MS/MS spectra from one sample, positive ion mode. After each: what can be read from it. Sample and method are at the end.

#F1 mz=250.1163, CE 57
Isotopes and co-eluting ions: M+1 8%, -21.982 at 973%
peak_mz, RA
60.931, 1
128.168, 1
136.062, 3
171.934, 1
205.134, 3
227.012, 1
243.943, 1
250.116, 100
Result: The ion is C10H17N3NaO3+. This ion alone may not settle the call. Retention time: 51 s.

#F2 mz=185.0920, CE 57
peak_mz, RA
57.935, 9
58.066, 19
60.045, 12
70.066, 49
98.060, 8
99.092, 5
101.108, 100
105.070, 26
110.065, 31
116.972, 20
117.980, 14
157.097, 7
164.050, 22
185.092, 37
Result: Tentative composition C8H13N2O3+. The spectrum may be mixed. Retention time: 50 s.
Peaks:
- 58.066 = C3H8N+
- 60.045 = C2H6NO+
- 70.066 = C4H8N+
- 98.060 = C5H8NO+ (C3H5NO2 lost)
- 99.092 = C5H11N2+ (C3H2O3 lost)
- 101.108 = C5H13N2+ (C3O3 lost)
- 157.097 = C7H13N2O2+ (CO lost)
- 185.092 = precursor

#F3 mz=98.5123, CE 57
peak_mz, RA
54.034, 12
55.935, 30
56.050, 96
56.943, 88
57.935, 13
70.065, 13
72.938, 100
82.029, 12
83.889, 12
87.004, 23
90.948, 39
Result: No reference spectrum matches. Formula: undetermined. Retention time: 51 s.

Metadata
Acquired on: Thermo Q Exactive HF hybrid Orbitrap
Run type: medium control
Material: bacterial growth medium
Treatment: Loxapinesuccinate
Dose: 20 µM
Medium: Brain Heart Infusion
Title: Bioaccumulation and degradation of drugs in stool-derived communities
